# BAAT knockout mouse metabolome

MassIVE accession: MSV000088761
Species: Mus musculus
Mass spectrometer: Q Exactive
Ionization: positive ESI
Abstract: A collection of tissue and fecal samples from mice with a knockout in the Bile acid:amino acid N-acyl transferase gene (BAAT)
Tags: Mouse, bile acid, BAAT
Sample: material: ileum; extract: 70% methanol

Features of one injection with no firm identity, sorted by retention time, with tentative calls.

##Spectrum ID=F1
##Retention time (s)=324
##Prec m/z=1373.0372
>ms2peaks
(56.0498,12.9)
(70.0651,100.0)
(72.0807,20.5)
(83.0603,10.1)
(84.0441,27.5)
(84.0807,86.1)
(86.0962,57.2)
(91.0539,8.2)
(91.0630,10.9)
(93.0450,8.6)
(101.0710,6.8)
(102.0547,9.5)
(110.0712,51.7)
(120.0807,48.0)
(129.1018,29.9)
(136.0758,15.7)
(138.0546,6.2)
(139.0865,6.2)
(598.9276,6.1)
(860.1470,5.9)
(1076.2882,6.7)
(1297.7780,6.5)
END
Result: Low-mass fragments fit 139.0865 C7H11N2O+, 138.0546 C7H8NO2+, 136.0758 C8H10NO+, 129.1018 C6H13N2O+, 120.0807 C8H10N+, 110.0712 C5H8N3+, 102.0547 C4H8NO2+, 101.0710 C4H9N2O+, 93.0450 C5H5N2+, 91.0539 C7H7+, 86.0962 C5H12N+, 84.0807 C5H10N+, 84.0441 C4H6NO+, 83.0603 C4H7N2+, 72.0807 C4H10N+, 70.0651 C4H8N+, 56.0498 C3H6N+.

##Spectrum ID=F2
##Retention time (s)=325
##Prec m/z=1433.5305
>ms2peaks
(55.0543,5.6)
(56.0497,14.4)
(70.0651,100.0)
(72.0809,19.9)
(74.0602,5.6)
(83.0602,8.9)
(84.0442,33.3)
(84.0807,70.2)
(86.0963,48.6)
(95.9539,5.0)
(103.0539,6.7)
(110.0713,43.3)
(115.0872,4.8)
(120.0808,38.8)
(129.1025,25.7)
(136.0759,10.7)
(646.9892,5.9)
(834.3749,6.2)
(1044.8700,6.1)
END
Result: Low-mass fragments fit 136.0759 C8H10NO+, 129.1025 C6H13N2O+, 120.0808 C8H10N+, 110.0713 C5H8N3+, 103.0539 C8H7+, 86.0963 C5H12N+, 84.0807 C5H10N+, 84.0442 C4H6NO+, 83.0602 C4H7N2+, 74.0602 C3H8NO+, 72.0809 C4H10N+, 70.0651 C4H8N+, 56.0497 C3H6N+, 55.0543 C4H7+.

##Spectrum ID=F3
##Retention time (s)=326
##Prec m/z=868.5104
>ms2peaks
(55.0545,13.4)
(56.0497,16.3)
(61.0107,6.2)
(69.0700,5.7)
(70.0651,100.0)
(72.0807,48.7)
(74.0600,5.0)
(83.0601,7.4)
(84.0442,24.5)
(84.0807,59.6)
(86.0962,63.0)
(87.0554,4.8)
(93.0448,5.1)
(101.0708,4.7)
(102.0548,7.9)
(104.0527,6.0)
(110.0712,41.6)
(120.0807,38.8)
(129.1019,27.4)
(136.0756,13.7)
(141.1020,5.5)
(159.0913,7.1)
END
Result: Low-mass fragments fit 159.0913 C10H11N2+, 141.1020 C7H13N2O+, 136.0756 C8H10NO+, 129.1019 C6H13N2O+, 120.0807 C8H10N+, 110.0712 C5H8N3+, 102.0548 C4H8NO2+, 93.0448 C5H5N2+, 86.0962 C5H12N+, 84.0807 C5H10N+, 84.0442 C4H6NO+, 83.0601 C4H7N2+, 72.0807 C4H10N+, 70.0651 C4H8N+, 69.0700 C5H9+, 56.0497 C3H6N+, 55.0545 C4H7+.

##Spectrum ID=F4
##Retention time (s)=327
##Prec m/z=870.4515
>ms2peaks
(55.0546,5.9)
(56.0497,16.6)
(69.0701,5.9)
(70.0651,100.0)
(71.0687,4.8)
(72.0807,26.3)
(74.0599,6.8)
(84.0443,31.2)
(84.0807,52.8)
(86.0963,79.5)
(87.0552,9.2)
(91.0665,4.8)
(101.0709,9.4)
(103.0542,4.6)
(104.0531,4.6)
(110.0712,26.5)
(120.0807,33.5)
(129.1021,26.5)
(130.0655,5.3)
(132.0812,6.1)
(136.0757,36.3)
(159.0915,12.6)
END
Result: Low-mass fragments fit 159.0915 C10H11N2+, 136.0757 C8H10NO+, 132.0812 C9H10N+, 130.0655 C9H8N+, 129.1021 C6H13N2O+, 120.0807 C8H10N+, 110.0712 C5H8N3+, 101.0709 C4H9N2O+, 87.0552 C3H7N2O+, 86.0963 C5H12N+, 84.0807 C5H10N+, 84.0443 C4H6NO+, 74.0599 C3H8NO+, 72.0807 C4H10N+, 70.0651 C4H8N+, 69.0701 C5H9+, 56.0497 C3H6N+, 55.0546 C4H7+.

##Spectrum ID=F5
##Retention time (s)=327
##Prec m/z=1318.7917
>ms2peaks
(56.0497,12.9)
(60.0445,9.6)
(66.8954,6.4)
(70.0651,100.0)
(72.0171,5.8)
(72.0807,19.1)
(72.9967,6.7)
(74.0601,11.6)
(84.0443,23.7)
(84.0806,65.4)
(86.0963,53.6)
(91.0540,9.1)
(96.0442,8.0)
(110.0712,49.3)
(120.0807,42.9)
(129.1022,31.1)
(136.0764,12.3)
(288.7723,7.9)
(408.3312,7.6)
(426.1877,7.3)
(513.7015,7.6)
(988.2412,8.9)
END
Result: Low-mass fragments fit 129.1022 C6H13N2O+, 120.0807 C8H10N+, 110.0712 C5H8N3+, 96.0442 C5H6NO+, 91.0540 C7H7+, 86.0963 C5H12N+, 84.0806 C5H10N+, 84.0443 C4H6NO+, 74.0601 C3H8NO+, 72.0807 C4H10N+, 70.0651 C4H8N+, 60.0445 C2H6NO+, 56.0497 C3H6N+.

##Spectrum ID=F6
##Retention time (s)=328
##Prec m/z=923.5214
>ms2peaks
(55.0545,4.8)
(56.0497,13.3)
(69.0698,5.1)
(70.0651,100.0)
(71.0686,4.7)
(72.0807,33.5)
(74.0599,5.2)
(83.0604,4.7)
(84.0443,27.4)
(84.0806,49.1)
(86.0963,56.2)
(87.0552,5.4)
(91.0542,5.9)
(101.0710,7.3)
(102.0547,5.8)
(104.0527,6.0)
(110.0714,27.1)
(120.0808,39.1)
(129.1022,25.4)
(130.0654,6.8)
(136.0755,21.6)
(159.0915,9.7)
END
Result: Low-mass fragments fit 159.0915 C10H11N2+, 136.0755 C8H10NO+, 130.0654 C9H8N+, 129.1022 C6H13N2O+, 120.0808 C8H10N+, 110.0714 C5H8N3+, 102.0547 C4H8NO2+, 101.0710 C4H9N2O+, 91.0542 C7H7+, 87.0552 C3H7N2O+, 86.0963 C5H12N+, 84.0806 C5H10N+, 84.0443 C4H6NO+, 74.0599 C3H8NO+, 72.0807 C4H10N+, 70.0651 C4H8N+, 69.0698 C5H9+, 56.0497 C3H6N+.

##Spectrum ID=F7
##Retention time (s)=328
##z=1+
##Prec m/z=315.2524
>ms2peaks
(55.0544,21.0) (C4H7+)
(67.0543,58.5) (C5H7+)
(69.0699,33.6) (C5H9+)
(79.0541,20.2) (C6H7+)
(81.0698,74.8) (C6H9+)
(83.0854,14.3) (C6H11+)
(93.0698,28.1) (C7H9+)
(95.0854,63.5) (C7H11+)
(97.0648,8.6) (C6H9O+)
(97.1012,11.6) (C7H13+)
(105.0699,9.0) (C8H9+)
(107.0856,18.6) (C8H11+)
(109.1012,39.7) (C8H13+)
(119.0854,9.9) (C9H11+)
(121.1011,18.8) (C9H13+)
(123.1166,16.8) (C9H15+)
(135.1168,12.8) (C10H15+)
(137.1325,8.3) (C10H17+)
(243.2103,8.1) (C18H27+ (H8O4 lost))
(261.2208,23.4) (C18H29O+ (3 H2O lost))
(279.2315,100.0) (C18H31O2+ (2 H2O lost))
(297.2419,19.9) (C18H33O3+ (H2O lost))
END
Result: A weak lead: FA 18:1;O2, C18H34O4, [M+H]+.

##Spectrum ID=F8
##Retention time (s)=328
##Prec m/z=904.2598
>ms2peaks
(55.0545,7.3) (C4H7+)
(56.0497,16.5) (C3H6N+)
(69.0700,6.0) (C5H9+)
(70.0651,100.0) (C4H8N+)
(72.0807,26.8) (C4H10N+)
(74.0599,6.5) (C3H8NO+)
(84.0443,33.5) (C4H6NO+)
(84.0807,53.5) (C5H10N+)
(86.0963,71.4) (C5H12N+)
(87.0553,7.6)
(91.0690,6.4)
(101.0709,7.6)
(103.0542,5.3) (C8H7+)
(104.0530,5.3)
(110.0712,22.1)
(119.0492,5.2) (C8H7O+)
(120.0807,37.5) (C8H10N+)
(129.1022,27.1)
(130.0653,4.9) (C9H8N+)
(132.0809,5.2) (C9H10N+)
(136.0757,33.2) (C8H10NO+)
(159.0918,10.4)
END
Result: Best ion formula, uncertain: C43H47NNaO19+. This ion alone may not settle the call.

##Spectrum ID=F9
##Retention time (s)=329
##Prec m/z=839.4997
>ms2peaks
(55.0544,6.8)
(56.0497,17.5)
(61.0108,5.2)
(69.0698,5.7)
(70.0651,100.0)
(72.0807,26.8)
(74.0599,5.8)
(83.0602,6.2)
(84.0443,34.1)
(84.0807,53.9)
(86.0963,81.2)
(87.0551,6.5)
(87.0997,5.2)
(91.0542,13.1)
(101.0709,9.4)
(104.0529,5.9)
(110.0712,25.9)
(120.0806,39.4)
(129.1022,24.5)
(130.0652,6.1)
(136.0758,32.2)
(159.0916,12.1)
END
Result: Low-mass fragments fit 159.0916 C10H11N2+, 136.0758 C8H10NO+, 130.0652 C9H8N+, 129.1022 C6H13N2O+, 120.0806 C8H10N+, 110.0712 C5H8N3+, 101.0709 C4H9N2O+, 91.0542 C7H7+, 87.0551 C3H7N2O+, 86.0963 C5H12N+, 84.0807 C5H10N+, 84.0443 C4H6NO+, 83.0602 C4H7N2+, 74.0599 C3H8NO+, 72.0807 C4H10N+, 70.0651 C4H8N+, 69.0698 C5H9+, 56.0497 C3H6N+, 55.0544 C4H7+.

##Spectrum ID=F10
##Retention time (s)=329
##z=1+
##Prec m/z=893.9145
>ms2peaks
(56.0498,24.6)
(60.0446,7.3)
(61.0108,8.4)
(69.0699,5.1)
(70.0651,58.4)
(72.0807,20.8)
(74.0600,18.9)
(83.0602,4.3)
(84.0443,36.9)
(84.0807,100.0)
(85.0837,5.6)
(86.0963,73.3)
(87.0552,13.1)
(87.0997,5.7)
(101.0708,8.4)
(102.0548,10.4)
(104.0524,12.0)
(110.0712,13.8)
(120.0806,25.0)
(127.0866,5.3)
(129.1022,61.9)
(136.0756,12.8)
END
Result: Low-mass fragments fit 136.0756 C8H10NO+, 129.1022 C6H13N2O+, 127.0866 C6H11N2O+, 120.0806 C8H10N+, 110.0712 C5H8N3+, 102.0548 C4H8NO2+, 101.0708 C4H9N2O+, 87.0552 C3H7N2O+, 86.0963 C5H12N+, 84.0807 C5H10N+, 84.0443 C4H6NO+, 74.0600 C3H8NO+, 72.0807 C4H10N+, 70.0651 C4H8N+, 69.0699 C5H9+, 60.0446 C2H6NO+, 56.0498 C3H6N+.

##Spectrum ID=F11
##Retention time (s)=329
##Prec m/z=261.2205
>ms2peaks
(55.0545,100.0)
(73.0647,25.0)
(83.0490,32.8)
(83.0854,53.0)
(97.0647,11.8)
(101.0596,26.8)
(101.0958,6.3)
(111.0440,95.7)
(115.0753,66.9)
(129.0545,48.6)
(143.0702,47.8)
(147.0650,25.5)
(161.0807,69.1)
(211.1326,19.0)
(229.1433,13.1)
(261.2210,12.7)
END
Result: Best ion formula, uncertain: C18H29O+. Some main peaks are unassigned, so the spectrum may be mixed.

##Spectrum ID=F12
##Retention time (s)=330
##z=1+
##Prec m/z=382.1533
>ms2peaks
(69.0699,7.4) (C5H9+ (*CC=C(C)C))
(83.0853,4.7) (C6H11+)
(134.0460,7.2) (C5H4N5+)
(182.0493,100.0) (C6H8N5S+)
(194.0493,25.5) (C7H8N5S+)
(250.1117,62.8) (C11H16N5S+ (*n1cnc2c(NCC=C(C)C)nc(SC)nc21))
(382.1535,56.3) (C16H24N5O4S+ precursor)
END
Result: [M+H]+ of C16H23N5O4S, probably CSc1nc(NCC=C(C)C)c2ncn(C3OC(CO)C(O)C3O)c2n1. Class: Purine nucleosides.
Structure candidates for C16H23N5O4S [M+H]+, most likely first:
CSc1nc(NCC=C(C)C)c2ncn(C3OC(CO)C(O)C3O)c2n1: 0.78
none of these: 0.22

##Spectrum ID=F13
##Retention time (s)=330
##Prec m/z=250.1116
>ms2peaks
(69.0699,22.8) (C5H9+)
(99.9372,5.2)
(102.1037,5.0)
(134.0459,11.7) (C5H4N5+)
(134.0725,5.0)
(182.0493,100.0) (C6H8N5S+ (C5H8 lost))
(194.0493,13.9) (C7H8N5S+ (C4H8 lost))
(218.1239,5.0)
(229.0531,5.5)
(250.1117,59.4) (C11H16N5S+ precursor)
END
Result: [M+H]+ of C11H15N5S; best candidate, uncertain: N-(3-methylbut-2-enyl)-2-methylsulfanyl-7H-purin-6-amine, CSc1nc(NCC=C(C)C)c2[nH]cnc2n1.
Structure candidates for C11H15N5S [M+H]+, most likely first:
N-(3-methylbut-2-enyl)-2-methylsulfanyl-7H-purin-6-amine, CSc1nc(NCC=C(C)C)c2[nH]cnc2n1: 0.60
none of these: 0.40

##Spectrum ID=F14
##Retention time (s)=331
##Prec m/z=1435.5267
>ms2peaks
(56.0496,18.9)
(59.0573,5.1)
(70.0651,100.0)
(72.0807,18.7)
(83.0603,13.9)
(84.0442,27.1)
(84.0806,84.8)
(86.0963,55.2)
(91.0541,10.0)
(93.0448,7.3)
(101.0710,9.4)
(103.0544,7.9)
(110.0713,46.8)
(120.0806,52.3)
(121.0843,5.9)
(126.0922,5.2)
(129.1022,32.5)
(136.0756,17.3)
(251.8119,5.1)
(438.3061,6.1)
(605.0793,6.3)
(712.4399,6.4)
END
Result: Low-mass fragments fit 136.0756 C8H10NO+, 129.1022 C6H13N2O+, 120.0806 C8H10N+, 110.0713 C5H8N3+, 103.0544 C8H7+, 101.0710 C4H9N2O+, 93.0448 C5H5N2+, 91.0541 C7H7+, 86.0963 C5H12N+, 84.0806 C5H10N+, 84.0442 C4H6NO+, 83.0603 C4H7N2+, 72.0807 C4H10N+, 70.0651 C4H8N+, 56.0496 C3H6N+.

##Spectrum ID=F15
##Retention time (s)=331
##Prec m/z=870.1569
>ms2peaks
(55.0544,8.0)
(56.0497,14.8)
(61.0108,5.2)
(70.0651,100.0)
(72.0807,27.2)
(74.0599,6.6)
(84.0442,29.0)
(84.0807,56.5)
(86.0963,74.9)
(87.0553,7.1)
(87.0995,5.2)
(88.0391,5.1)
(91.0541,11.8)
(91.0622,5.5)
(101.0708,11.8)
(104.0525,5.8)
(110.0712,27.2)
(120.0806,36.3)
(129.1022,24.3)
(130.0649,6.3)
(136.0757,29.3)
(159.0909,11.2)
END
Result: Low-mass fragments fit 136.0757 C8H10NO+, 130.0649 C9H8N+, 129.1022 C6H13N2O+, 120.0806 C8H10N+, 110.0712 C5H8N3+, 101.0708 C4H9N2O+, 91.0541 C7H7+, 88.0391 C3H6NO2+, 87.0553 C3H7N2O+, 86.0963 C5H12N+, 84.0807 C5H10N+, 84.0442 C4H6NO+, 74.0599 C3H8NO+, 72.0807 C4H10N+, 70.0651 C4H8N+, 56.0497 C3H6N+, 55.0544 C4H7+.
